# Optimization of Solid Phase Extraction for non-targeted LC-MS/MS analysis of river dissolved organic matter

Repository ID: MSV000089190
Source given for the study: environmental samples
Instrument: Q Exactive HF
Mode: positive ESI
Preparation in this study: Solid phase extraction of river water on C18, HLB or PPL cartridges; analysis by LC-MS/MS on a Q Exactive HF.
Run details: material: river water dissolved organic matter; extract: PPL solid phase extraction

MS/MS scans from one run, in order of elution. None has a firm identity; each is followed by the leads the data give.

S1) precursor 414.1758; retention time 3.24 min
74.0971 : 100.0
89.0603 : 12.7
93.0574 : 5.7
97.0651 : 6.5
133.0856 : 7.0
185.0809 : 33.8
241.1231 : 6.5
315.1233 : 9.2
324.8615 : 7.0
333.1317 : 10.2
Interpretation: Tentative composition C19H28NO9+.
Ranked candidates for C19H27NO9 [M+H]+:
27% CCN(CC)Cc1c(O)c(OC)c(O)c2c1C(=O)OC1C2OC(CO)C(O)C1O
73% not listed
Peak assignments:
74.0971 C4H12N+
89.0603 C4H9O2+
97.0651 C6H9O+
133.0856 C6H13O3+
185.0809 C9H13O4+
241.1231 C16H17O2+
315.1233 C18H19O5+ (CH9NO4 lost)

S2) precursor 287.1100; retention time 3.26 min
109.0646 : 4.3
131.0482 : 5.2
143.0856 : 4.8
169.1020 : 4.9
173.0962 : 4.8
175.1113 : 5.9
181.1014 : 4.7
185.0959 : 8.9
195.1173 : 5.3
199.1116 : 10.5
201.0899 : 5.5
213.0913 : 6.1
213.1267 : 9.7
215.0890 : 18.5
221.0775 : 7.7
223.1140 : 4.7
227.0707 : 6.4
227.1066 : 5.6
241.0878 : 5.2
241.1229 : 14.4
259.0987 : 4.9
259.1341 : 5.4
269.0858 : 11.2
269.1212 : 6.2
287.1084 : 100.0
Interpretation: Fragments with one fitting formula: 143.0856 C11H11+, 109.0646 C7H9O+.

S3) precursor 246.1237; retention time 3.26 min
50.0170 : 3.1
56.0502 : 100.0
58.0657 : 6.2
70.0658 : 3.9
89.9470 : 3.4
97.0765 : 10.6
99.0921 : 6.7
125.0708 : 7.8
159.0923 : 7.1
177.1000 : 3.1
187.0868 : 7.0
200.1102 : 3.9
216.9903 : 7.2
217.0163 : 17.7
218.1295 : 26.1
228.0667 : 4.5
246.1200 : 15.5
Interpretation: [M+H]+ of C13H15N3O2; best candidate, uncertain: Cc1c(N(C)C=O)c(=O)n(-c2ccccc2)n1C. Likely class: Azoles.
Ranked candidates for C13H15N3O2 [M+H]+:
62% Cc1c(N(C)C=O)c(=O)n(-c2ccccc2)n1C
3% CN(C)c1c(C=O)n(C)n(-c2ccccc2)c1=O
35% not listed
Peak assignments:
56.0502 C3H6N+
58.0657 C3H8N+
97.0765 C5H9N2+
99.0921 C5H11N2+
125.0708 C6H9N2O+
159.0923 C10H11N2+ (C3H5NO2 lost)
187.0868 C11H11N2O+ (C2H5NO lost)
218.1295 C12H16N3O+ (CO lost)

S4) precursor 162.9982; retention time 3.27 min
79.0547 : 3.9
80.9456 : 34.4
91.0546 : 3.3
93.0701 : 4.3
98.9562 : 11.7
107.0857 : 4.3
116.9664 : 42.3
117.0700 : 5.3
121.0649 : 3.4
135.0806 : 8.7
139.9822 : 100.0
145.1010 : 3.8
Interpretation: Likely inorganic or metal-containing ion. This scan alone may not settle the call.

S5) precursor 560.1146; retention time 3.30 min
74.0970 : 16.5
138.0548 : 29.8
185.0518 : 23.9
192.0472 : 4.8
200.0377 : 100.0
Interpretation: Tentative composition C22H24F2N3O10S+.
Peak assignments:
74.0970 C4H12N+
138.0548 C7H8NO2+

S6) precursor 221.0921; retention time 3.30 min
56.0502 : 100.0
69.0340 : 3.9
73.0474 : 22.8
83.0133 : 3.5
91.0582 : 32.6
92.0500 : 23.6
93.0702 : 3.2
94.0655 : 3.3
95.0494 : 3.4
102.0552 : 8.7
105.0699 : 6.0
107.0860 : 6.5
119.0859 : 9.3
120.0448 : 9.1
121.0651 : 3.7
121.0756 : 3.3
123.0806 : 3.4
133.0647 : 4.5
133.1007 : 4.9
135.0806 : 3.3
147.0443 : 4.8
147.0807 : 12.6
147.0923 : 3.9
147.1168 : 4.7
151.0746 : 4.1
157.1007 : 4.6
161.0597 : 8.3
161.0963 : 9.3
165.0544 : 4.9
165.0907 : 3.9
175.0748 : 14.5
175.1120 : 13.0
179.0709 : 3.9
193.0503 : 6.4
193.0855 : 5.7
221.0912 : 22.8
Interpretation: Ion C11H13N2O3+, likely [M+H]+ of C11H12N2O3; structure open.
Ranked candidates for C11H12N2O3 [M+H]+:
18% 1-(phenylcarbamoyl)azetidine-2-carboxylic acid, O=C(O)C1CCN1C(=O)Nc1ccccc1
82% not listed
Peak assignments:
56.0502 C3H6N+
92.0500 C6H6N+
102.0552 C4H8NO2+
105.0699 C8H9+
107.0860 C8H11+
119.0859 C9H11+
120.0448 C7H6NO+
133.0647 C9H9O+ (C2H4N2O2 lost)
133.1007 C10H13+ (CN2O3 lost)
147.0443 C9H7O2+ (C2H6N2O lost)
147.0807 C10H11O+ (CH2N2O2 lost)
151.0746 C9H11O2+ (C2H2N2O lost)
161.0597 C10H9O2+ (CH4N2O lost)
165.0544 C9H9O3+ (C2H4N2 lost)
221.0912 C11H13N2O3+ precursor

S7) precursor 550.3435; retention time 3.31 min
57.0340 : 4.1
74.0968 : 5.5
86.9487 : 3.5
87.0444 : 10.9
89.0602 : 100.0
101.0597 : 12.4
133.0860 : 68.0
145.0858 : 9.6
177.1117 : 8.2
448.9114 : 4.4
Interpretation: [M+NH4]+ of C23H48O13; a weak lead is OCCOCCOCCOCC(COCCOCCO)(COCCOCCO)COCCOCCO or something close to it.
Peak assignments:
57.0340 C3H5O+
87.0444 C4H7O2+
89.0602 C4H9O2+
101.0597 C5H9O2+
133.0860 C6H13O3+
145.0858 C7H13O3+
177.1117 C8H17O4+

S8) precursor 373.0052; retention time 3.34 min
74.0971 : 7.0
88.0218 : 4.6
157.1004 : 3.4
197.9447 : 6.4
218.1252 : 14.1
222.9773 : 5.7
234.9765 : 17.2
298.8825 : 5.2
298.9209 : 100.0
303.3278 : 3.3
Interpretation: Likely inorganic or metal-containing ion.

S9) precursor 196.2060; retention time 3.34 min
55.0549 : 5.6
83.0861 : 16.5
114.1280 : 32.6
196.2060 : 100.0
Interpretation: [M+H]+ of C13H25N; best candidate, uncertain: N,N-Dicyclohexylmethylamine, CN(C1CCCCC1)C1CCCCC1. Likely class: Organonitrogen compounds.
Ranked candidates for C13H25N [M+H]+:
60% N,N-Dicyclohexylmethylamine, CN(C1CCCCC1)C1CCCCC1
7% N-hept-6-enylcyclohexanamine, C=CCCCCCNC1CCCCC1
33% not listed
Peak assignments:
55.0549 C4H7+
83.0861 C6H11+
114.1280 C7H16N+ (C6H10 lost)
196.2060 C13H26N+ precursor

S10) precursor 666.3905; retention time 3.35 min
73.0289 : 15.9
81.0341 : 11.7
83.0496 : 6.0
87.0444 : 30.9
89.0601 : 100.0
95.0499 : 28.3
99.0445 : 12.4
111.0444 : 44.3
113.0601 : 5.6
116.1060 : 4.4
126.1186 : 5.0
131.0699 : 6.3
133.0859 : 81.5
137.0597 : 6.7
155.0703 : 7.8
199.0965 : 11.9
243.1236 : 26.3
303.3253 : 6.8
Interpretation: Ion C28H60NO16+, likely [2M+NH4]+ of C14H28O8; structure open. Another ion of the same compound would help confirm this.
Peak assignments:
73.0289 C3H5O2+
81.0341 C5H5O+
83.0496 C5H7O+
87.0444 C4H7O2+
89.0601 C4H9O2+
95.0499 C6H7O+
99.0445 C5H7O2+
111.0444 C6H7O2+
113.0601 C6H9O2+
131.0699 C6H11O3+
133.0859 C6H13O3+
137.0597 C8H9O2+
155.0703 C8H11O3+
199.0965 C10H15O4+
243.1236 C12H19O5+

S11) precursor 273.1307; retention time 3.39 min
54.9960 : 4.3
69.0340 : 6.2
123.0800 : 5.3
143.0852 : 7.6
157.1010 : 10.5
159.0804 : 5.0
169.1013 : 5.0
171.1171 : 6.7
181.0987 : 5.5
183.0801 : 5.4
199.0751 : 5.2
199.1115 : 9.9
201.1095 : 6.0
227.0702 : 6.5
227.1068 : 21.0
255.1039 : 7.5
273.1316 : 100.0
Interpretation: Tentative composition C11H22NaO6+. Another ion of the same compound would help confirm this.

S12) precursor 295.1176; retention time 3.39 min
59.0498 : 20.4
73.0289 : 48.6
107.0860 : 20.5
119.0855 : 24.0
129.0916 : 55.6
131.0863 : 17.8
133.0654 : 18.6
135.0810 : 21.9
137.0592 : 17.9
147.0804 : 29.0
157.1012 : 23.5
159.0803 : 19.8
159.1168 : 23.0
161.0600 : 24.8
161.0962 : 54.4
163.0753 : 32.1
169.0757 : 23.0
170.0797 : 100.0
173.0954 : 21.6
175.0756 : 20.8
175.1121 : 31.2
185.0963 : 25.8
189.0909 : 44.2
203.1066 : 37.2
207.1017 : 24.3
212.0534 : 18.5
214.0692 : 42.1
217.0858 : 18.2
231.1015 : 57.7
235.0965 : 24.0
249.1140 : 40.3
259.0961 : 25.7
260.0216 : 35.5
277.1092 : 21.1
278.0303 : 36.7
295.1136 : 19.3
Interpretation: Ion C15H19O6+, likely [M+H]+ of C15H18O6; structure open.
Ranked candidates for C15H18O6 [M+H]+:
44% Merrilactone A, CC12OC3C4(C)C(=O)OCC4(C)C4(CC1O)OC(=O)CC324
6% Cyclocalopin F, C=C1C(=O)C(O)C23CC1OC2(C)OC1C(=O)OCC(C)C13
50% not listed
Peak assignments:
59.0498 C3H7O+
73.0289 C3H5O2+
107.0860 C8H11+
119.0855 C9H11+
129.0916 C7H13O2+
131.0863 C10H11+
133.0654 C9H9O+
135.0810 C9H11O+
137.0592 C8H9O2+
147.0804 C10H11O+
157.1012 C12H13+
159.0803 C11H11O+
159.1168 C12H15+
161.0600 C10H9O2+
161.0962 C11H13O+
163.0753 C10H11O2+
173.0954 C12H13O+
175.0756 C11H11O2+
175.1121 C12H15O+
185.0963 C13H13O+
189.0909 C12H13O2+
203.1066 C13H15O2+ (C2H4O4 lost)
207.1017 C12H15O3+ (C3H4O3 lost)
217.0858 C13H13O3+ (C2H6O3 lost)
231.1015 C14H15O3+ (CH2O2 + H2O lost)
235.0965 C13H15O4+ (C2H4O2 lost)
259.0961 C15H15O4+ (2 H2O lost)

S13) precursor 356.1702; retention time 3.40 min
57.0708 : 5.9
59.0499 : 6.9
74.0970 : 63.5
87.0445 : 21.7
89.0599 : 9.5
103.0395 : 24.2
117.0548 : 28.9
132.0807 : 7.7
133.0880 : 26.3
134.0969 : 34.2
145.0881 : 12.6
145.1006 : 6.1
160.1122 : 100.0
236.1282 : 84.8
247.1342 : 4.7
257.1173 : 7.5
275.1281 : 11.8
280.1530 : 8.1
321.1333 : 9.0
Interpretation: Ion C17H26NO7+, likely [M+H]+ of C17H25NO7; structure open.
Peak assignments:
57.0708 C4H9+
59.0499 C3H7O+
74.0970 C4H12N+
87.0445 C4H7O2+
89.0599 C4H9O2+
103.0395 C4H7O3+
117.0548 C5H9O3+
132.0807 C9H10N+
133.0880 C9H11N+•
134.0969 C9H12N+
145.0881 C10H11N+•
145.1006 C11H13+
160.1122 C11H14N+
236.1282 C13H18NO3+
247.1342 C15H19O3+
257.1173 C16H17O3+ (CH9NO4 lost)
275.1281 C16H19O4+ (CH7NO3 lost)
321.1333 C17H21O6+ (H2O + NH3 lost)

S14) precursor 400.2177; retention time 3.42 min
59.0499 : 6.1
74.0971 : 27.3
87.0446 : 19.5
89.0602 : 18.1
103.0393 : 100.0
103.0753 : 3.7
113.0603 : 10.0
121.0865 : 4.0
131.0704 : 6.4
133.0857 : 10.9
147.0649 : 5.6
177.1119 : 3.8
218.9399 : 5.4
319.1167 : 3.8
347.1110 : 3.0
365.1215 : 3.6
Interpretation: Tentative composition C16H34NO10+.
Peak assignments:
59.0499 C3H7O+
74.0971 C4H12N+
87.0446 C4H7O2+
89.0602 C4H9O2+
103.0393 C4H7O3+
113.0603 C6H9O2+
131.0704 C6H11O3+
133.0857 C6H13O3+
147.0649 C6H11O4+

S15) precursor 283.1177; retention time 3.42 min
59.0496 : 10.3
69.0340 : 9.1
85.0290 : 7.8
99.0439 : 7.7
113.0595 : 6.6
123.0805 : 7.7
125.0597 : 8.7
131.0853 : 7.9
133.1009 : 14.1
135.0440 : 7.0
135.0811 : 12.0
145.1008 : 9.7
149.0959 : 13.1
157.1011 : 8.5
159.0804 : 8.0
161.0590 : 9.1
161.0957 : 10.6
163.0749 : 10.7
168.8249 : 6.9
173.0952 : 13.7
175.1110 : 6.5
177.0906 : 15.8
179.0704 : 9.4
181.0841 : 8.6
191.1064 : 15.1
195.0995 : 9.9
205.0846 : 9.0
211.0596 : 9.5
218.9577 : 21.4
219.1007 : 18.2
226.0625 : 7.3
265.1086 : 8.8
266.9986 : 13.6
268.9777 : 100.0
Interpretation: Ion C14H19O6+, likely [M+H]+ of C14H18O6; structure open.
